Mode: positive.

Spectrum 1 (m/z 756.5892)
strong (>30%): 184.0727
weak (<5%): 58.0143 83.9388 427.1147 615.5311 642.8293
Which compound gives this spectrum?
Ion formula probably C43H83NO7P+. Likely class: Glycerophospholipids. Confidence 0.80.
Peak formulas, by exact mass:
  184.0727 C5H15NO4P+

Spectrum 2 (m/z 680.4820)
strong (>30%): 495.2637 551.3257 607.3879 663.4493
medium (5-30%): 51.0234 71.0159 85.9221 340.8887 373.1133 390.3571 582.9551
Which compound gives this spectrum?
Ion formula probably C42H67NO4P+. Confidence 0.65.
Chance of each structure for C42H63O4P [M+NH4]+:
  0.30 Tris(2,4-di-tert-butylphenyl)phosphate, CC(C)(C)c1ccc(OP(=O)(Oc2ccc(C(C)(C)C)cc2C(C)(C)C)Oc2ccc(C(C)(C)C)cc2C(C)(C)C)c(C(C)(C)C)c1
  0.70 something else
Peak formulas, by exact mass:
  51.0234 C4H3+
  495.2637 C30H40O4P+
  551.3257 C34H48O4P+
  607.3879 C38H56O4P+
  663.4493 C42H64O4P+

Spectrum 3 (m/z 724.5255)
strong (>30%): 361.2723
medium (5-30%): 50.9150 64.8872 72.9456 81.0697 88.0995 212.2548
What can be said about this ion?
Ion formula probably C41H75NO7P+. Likely class: Glycerophospholipids. Confidence 0.80.
Peak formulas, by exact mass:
  81.0697 C6H9+
  361.2723 C23H37O3+

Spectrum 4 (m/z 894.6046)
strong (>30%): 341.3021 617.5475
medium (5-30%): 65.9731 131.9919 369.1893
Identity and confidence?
Ion formula probably C46H89NO13P+. Likely class: Glycerophospholipids. Confidence 0.81.
Peak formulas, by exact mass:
  369.1893 C19H29O7+
  617.5475 C40H73O4+

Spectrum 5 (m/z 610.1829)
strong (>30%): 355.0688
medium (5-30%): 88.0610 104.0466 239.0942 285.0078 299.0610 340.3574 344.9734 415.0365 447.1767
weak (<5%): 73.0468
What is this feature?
Reads as siloxane background ion. Confidence 0.95.

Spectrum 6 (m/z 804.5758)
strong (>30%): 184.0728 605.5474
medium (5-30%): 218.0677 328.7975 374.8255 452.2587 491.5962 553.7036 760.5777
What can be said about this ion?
C43H83NO10P+; most likely C43H82NO10P as [M+H]+. No structure assigned. Likely class: Glycerophospholipids. Confidence 0.86.
Chance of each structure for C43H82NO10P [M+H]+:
  0.16 CCCCCCCCC=CCCCCCCCC(=O)OC(COC(=O)CCCCCCCCCCCCCCCCC)COP(=O)(O)OCC(NC)C(=O)O
  0.14 PT(18:0/18:1(9Z)), CCCCCCCCC=CCCCCCCCC(=O)OC(COC(=O)CCCCCCCCCCCCCCCCC)COP(=O)(O)OC(C)C(N)C(=O)O
  0.04 CCCCCCCCC=CCCCCCCCC(=O)OC(COC(=O)CCCCCCCCCCCCCCCCC)COP(=O)(O)OCCNCC(=O)O
  0.66 something else
Peak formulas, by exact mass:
  184.0728 C5H15NO4P+
  605.5474 C39H73O4+

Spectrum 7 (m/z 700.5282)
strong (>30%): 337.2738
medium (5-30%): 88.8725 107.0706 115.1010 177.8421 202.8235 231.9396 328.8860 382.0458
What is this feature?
Ion formula probably C39H75NO7P+.

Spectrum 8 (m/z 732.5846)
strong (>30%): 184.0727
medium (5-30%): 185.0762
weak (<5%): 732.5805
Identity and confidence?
Ion formula probably C41H81NO7P+.

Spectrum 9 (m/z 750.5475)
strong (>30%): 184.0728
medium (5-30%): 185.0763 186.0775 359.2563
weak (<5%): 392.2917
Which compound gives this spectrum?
Ion formula probably C43H77NO7P+. Likely class: Glycerophospholipids. Confidence 0.82.
Peak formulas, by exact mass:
  184.0728 C5H15NO4P+
  359.2563 C23H35O3+

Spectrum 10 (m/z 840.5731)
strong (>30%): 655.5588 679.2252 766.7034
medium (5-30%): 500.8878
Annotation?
Ion formula probably C46H83NO10P+. Likely class: Glycerophospholipids. Confidence 0.88.

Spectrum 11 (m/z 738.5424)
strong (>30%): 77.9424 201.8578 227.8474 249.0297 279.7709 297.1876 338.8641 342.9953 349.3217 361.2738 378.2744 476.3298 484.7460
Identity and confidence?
Ion formula probably C42H77NO7P+.

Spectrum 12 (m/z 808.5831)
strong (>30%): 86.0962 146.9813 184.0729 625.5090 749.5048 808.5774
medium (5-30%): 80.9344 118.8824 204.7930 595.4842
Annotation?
Ion formula probably C44H84NNaO8P+. Likely class: Glycerophospholipids. Confidence 0.77.
Peak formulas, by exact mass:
  86.0962 C5H12N+
  146.9813 C2H5NaO4P+
  749.5048 C41H75NaO8P+
  808.5774 C44H84NNaO8P+ precursor

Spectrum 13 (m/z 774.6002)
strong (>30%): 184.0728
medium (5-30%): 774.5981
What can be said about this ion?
Ion formula probably C43H85NO8P+. This ion alone may not settle the call. Confidence 0.72.
Peak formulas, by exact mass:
  184.0728 C5H15NO4P+
  774.5981 C43H85NO8P+ precursor

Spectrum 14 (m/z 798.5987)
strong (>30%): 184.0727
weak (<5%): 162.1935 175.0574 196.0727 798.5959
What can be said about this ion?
Ion formula probably C45H85NO8P+. Likely class: Glycerophospholipids. Confidence 0.87.
Peak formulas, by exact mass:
  184.0727 C5H15NO4P+
  798.5959 C45H85NO8P+ precursor

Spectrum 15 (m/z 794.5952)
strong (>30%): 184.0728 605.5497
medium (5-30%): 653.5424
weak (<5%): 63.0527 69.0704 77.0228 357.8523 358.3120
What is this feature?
Ion formula probably C42H85NO10P+. Confidence 0.85.
Peak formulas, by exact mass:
  184.0728 C5H15NO4P+
  605.5497 C39H73O4+

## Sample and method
Sample origin: Homo sapiens
Acquired on: Thermo Q Exactive Orbitrap
Material: prostate cancer cells
Extract: butanol-methanol 1:1
Genotype: THEM6 overexpression
Strain: CWR22res
Sample: chromatography: Reversed phase; Acquity CSH C18 (100 x 2.1mm, 1.7um); condition: CWR22res_T6_OE
Project: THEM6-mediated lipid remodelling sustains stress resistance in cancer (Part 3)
